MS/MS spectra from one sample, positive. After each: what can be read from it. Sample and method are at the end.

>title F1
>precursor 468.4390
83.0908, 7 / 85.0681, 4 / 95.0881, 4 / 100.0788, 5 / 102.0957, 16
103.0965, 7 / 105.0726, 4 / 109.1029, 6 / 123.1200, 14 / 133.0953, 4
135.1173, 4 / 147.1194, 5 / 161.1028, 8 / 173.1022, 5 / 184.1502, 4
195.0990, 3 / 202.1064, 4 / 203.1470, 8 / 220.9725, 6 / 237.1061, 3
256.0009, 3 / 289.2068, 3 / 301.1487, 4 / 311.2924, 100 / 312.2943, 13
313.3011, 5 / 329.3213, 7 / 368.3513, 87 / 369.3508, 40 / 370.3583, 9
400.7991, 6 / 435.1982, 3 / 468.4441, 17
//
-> Ion formula C29H58NO3+; adduct and structure open. This scan alone may not settle the call. It comes off at 535 s.

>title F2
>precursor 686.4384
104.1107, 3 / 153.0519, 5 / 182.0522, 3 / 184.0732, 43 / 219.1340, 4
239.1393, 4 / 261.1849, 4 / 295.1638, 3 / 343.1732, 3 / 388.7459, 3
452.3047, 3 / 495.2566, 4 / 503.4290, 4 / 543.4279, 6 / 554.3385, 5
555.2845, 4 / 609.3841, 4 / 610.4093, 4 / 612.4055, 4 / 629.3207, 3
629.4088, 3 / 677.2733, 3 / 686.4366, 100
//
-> Probably PS 30:2, C36H66NO10P, as [M+H-H2O]+. This scan alone may not settle the call. It comes off at 541 s.

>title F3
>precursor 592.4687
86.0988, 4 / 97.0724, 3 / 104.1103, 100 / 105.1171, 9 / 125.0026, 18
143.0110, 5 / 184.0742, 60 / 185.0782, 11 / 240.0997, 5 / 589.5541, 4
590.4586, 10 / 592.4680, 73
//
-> Ion formula C32H67NO6P+; adduct and structure open. This scan alone may not settle the call. It comes off at 566 s.

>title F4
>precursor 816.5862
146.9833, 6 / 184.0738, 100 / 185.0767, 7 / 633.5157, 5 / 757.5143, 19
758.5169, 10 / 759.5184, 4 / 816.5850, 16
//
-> Ion formula probably C46H84NNaO7P+. It comes off at 541 s.

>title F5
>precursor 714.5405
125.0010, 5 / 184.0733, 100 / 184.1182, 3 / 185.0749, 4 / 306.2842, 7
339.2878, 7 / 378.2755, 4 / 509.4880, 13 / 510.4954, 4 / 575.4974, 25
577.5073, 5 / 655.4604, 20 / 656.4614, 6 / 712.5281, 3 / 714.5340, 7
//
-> Tentatively the lipid PC O-32:3 (C40H76NO7P, [M+H]+). This scan alone may not settle the call. It comes off at 542 s.

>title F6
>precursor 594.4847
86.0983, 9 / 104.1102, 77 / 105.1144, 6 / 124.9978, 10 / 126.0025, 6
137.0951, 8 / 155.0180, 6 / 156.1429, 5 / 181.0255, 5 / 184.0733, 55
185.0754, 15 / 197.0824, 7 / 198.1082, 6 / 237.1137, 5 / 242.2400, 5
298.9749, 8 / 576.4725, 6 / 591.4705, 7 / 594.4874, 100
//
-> Ion formula C32H69NO6P+; adduct and structure open. This scan alone may not settle the call. It comes off at 526 s.

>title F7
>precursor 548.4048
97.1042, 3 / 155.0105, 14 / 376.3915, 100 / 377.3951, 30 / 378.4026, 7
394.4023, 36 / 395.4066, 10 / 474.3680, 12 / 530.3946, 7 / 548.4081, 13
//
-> Ion formula probably C29H59NO6P+. This scan alone may not settle the call. It comes off at 556 s.

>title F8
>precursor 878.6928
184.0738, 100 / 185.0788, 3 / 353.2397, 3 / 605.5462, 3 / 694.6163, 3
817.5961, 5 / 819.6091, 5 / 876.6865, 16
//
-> Likely formula C52H96NO7P ([M+H]+, ion C52H97NO7P+). It comes off at 529 s.

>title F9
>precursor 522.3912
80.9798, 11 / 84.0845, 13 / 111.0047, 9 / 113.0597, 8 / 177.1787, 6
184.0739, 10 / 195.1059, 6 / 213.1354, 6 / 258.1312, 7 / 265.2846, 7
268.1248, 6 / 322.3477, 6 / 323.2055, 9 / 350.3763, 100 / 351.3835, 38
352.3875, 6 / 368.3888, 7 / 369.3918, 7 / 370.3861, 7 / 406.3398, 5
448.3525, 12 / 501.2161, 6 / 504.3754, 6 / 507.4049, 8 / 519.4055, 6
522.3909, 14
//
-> Fragment formulas: 368.3888 C24H50NO+, 184.0739 C5H15NO4P+, 113.0597 C6H9O2+. Ion formula probably C27H57NO6P+. It comes off at 554 s.

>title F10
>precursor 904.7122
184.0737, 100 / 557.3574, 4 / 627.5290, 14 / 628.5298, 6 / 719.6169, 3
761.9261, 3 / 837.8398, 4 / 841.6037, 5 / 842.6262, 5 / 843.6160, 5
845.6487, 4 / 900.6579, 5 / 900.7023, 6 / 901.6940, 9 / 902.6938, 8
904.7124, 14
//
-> Tentatively the lipid PC O-46:6 (C54H98NO7P, [M+H]+). This scan alone may not settle the call. It comes off at 535 s.

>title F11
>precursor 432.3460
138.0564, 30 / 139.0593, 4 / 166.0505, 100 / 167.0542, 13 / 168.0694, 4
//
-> Ion formula probably C27H46NO3+. It comes off at 564 s.

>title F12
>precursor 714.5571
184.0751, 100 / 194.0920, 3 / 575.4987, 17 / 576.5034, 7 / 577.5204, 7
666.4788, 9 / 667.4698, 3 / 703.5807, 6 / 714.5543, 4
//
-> Ion formula probably C39H77N3O6P+. It comes off at 528 s.

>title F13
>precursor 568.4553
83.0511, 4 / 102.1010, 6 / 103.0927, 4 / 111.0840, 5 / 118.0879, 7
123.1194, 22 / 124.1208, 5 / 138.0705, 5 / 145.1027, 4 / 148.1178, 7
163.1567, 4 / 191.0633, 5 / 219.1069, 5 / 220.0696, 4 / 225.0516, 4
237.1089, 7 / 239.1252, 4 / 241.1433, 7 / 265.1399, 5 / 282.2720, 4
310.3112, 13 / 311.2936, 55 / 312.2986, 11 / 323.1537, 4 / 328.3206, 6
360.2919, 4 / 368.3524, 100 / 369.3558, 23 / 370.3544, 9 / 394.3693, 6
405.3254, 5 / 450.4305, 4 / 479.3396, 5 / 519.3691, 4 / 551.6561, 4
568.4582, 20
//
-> Likely formula C33H61NO6 ([M+H]+, ion C33H62NO6+). This scan alone may not settle the call. It comes off at 542 s.
Possible structures for C33H61NO6 [M+H]+ (probability): CCCCCCCCCCCCCCCCCC(=O)OCCN1C(C)(C)CC(OC(=O)CCC(=O)O)CC1(C)C (in silico) 0.18; other 0.82

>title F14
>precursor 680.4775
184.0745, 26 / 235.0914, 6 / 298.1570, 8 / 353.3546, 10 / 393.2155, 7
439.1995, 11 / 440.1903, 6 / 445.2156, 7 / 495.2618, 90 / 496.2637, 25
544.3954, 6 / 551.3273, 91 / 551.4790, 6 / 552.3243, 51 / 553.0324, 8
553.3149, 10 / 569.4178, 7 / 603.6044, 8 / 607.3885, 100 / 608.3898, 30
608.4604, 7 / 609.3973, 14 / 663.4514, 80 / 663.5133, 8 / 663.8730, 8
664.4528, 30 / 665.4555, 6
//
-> Fragment formulas: 663.4514 C42H64O4P+, 552.3243 C33H47NO4P+, 551.3273 C34H48O4P+. Ion formula probably C42H67NO4P+. Class: Organic phosphoric acids and derivatives. It comes off at 543 s.

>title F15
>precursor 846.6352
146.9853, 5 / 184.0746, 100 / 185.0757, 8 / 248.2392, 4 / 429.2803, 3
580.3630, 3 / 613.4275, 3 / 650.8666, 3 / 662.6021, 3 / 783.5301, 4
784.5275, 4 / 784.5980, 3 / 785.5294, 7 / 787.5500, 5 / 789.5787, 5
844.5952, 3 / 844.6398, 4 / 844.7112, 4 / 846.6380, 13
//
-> Assigned ions: 789.5787 C47H82O7P+, 184.0746 C5H15NO4P+. Likely formula C50H88NO7P ([M+H]+, ion C50H89NO7P+). It comes off at 564 s.

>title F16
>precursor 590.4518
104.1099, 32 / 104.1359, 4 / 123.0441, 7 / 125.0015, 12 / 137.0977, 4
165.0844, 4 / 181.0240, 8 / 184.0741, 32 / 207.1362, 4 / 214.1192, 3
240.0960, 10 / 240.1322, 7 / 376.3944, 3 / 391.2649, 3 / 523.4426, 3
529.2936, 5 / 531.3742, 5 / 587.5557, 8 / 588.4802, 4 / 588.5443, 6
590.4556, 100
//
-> Ion formula probably C32H65NO6P+. This scan alone may not settle the call. It comes off at 559 s.

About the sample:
Source: Homo sapiens
Acquired on: maXis
Preparation in this study: Sputum extracted with ethyl acetate then methanol, diluted in methanol with ampicillin internal standard; Bruker maXis Impact II LC-MS/MS, Kinetex C18 UPLC column, 14 min water-acetonitrile gradient.
Method: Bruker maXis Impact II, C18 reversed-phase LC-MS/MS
Clinical group: cystic fibrosis
Extract: ethyl acetate and methanol
Material: sputum
Title: Longitudinal CF Sputum Samples
MassIVE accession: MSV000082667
